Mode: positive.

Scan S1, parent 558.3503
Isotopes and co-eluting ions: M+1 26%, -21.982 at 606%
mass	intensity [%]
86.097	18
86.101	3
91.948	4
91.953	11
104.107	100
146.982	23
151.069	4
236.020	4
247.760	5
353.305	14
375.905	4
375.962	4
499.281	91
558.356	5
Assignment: Tentatively the lipid LPC 19:1 (C27H54NO7P, [M+Na]+). Confidence 0.94. It comes off at 3.8 min. CE 27.5.
Peaks: 558.356 = C27H54NNaO7P+ (precursor) | 499.281 = C24H45NaO7P+ | 146.982 = C2H5NaO4P+ | 104.107 = C5H14NO+ | 86.097 = C5H12N+

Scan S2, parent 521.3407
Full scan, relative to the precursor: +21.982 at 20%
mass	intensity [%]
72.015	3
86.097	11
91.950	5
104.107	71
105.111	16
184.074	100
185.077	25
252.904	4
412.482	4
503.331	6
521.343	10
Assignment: Best ion formula, uncertain: C26H51NO7P+. What was isolated is the M+1 isotope of that ion. Confidence 0.53. It comes off at 3.8 min. CE 27.5.

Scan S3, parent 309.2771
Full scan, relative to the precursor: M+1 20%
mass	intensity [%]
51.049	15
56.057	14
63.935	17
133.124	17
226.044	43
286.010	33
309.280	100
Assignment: Best ion formula, uncertain: C20H37O2+. This scan alone may not settle the call. Much of the strong signal is not assigned to this ion. It comes off at 3.8 min. CE 27.5.

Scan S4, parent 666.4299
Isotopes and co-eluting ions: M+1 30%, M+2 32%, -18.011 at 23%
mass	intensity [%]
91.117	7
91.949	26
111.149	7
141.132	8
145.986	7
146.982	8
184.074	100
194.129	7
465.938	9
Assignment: Best ion formula, uncertain: C33H65NO10P+. This scan alone may not settle the call. Confidence 0.73. It comes off at 3.8 min. CE 27.5.
Peaks: 184.074 = C5H15NO4P+

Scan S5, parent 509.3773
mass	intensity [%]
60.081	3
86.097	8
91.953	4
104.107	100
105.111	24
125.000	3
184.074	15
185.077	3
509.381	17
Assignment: Fragments with one fitting formula: 104.107 C5H14NO+, 86.097 C5H12N+. Commonly read as 104.107 (choline), though other structures fit. Formula: undetermined. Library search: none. It comes off at 3.8 min. CE 27.5.

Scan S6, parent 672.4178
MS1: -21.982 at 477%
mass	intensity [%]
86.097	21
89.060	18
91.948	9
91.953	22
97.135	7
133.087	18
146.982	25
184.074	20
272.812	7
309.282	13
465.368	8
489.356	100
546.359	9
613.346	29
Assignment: Tentatively the lipid PC 25:1;O (C33H64NO9P, [M+Na]+). Confidence 0.63. It comes off at 3.8 min. CE 27.5.
Peaks: 613.346 = C30H55NaO9P+ | 309.282 = C20H37O2+ | 146.982 = C2H5NaO4P+ | 86.097 = C5H12N+

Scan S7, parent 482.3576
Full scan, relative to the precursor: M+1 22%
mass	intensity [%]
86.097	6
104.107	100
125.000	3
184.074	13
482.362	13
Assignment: Tentatively the lipid LPC O-16:0 (C24H52NO6P, [M+H]+). This ion alone may not settle the call. Confidence 0.62. It comes off at 3.9 min. CE 27.5.
Peaks: 482.362 = C24H53NO6P+ (precursor) | 184.074 = C5H15NO4P+ | 104.107 = C5H14NO+ | 86.097 = C5H12N+

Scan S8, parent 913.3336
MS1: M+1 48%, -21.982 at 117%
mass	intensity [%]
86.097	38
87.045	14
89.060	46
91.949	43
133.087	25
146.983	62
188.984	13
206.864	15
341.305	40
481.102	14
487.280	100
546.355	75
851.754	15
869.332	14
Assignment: Fragments with one fitting formula: 89.060 C4H9O2+, 87.045 C4H7O2+, 86.097 C5H12N+. Commonly read as 89.060 (polyethylene glycol unit), 86.097 (leucine or isoleucine immonium), though other structures fit. Formula: undetermined. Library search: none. It comes off at 3.9 min. CE 27.5.

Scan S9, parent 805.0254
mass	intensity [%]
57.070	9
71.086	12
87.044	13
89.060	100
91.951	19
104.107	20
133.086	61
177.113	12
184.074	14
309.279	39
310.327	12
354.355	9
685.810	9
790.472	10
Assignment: Fragments with one fitting formula: 104.107 C5H14NO+, 89.060 C4H9O2+, 87.044 C4H7O2+, 71.086 C5H11+, 57.070 C4H9+. Commonly read as 104.107 (choline), 89.060 (polyethylene glycol unit), though other structures fit. Formula: undetermined. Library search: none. The spectrum may be mixed. It comes off at 3.9 min. CE 27.5.

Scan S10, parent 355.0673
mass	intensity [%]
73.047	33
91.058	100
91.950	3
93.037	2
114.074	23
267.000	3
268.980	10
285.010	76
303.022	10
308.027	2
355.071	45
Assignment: Likely siloxane background ion. Confidence 0.95. It comes off at 3.9 min. CE 27.5.

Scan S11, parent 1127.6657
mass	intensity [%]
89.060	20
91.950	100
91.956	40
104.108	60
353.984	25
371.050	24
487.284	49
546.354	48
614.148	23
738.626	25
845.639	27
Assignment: Fragments with one fitting formula: 104.108 C5H14NO+, 89.060 C4H9O2+. Commonly read as 104.108 (choline), 89.060 (polyethylene glycol unit), though other structures fit. Formula: undetermined. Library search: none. It comes off at 4.0 min. CE 27.5.

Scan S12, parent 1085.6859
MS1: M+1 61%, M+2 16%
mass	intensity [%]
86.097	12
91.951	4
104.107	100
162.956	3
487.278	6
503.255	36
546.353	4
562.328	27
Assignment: Best ion formula, uncertain: C52H108KN2O14P2+. This ion alone may not settle the call. Confidence 0.72. It comes off at 4.0 min. CE 27.5.
Peaks: 104.107 = C5H14NO+ | 86.097 = C5H12N+

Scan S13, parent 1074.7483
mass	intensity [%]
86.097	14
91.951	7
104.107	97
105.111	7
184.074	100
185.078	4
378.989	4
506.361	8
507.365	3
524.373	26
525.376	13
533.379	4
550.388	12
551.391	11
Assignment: Fragments with one fitting formula: 104.107 C5H14NO+, 86.097 C5H12N+. Commonly read as 104.107 (choline), though other structures fit. Formula: undetermined. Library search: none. The spectrum may be mixed. It comes off at 4.0 min. CE 27.5.

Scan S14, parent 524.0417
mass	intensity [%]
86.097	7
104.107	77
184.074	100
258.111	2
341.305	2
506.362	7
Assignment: Fragments with one fitting formula: 104.107 C5H14NO+, 86.097 C5H12N+. Commonly read as 104.107 (choline), though other structures fit. Formula: undetermined. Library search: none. The spectrum may be mixed. It comes off at 4.0 min. CE 27.5.

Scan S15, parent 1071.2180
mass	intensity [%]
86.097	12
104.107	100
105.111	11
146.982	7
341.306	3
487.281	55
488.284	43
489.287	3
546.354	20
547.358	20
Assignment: Fragments with one fitting formula: 104.107 C5H14NO+, 86.097 C5H12N+. Commonly read as 104.107 (choline), though other structures fit. Formula: undetermined. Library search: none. The spectrum may be mixed. It comes off at 4.1 min. CE 27.5.

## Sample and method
Organism or sample type: Mus musculus
Instrument: Thermo Q Exactive Orbitrap
Study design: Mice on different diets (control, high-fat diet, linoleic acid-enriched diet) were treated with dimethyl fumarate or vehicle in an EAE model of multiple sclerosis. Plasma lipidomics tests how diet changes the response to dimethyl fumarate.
Sample: medium: control diet; material: blood plasma; treatment: dimethyl fumarate; chromatography: Reversed phase; Thermo Acclaim C30 (150 x 2.1mm,3um); sample source: Plasma
Dataset: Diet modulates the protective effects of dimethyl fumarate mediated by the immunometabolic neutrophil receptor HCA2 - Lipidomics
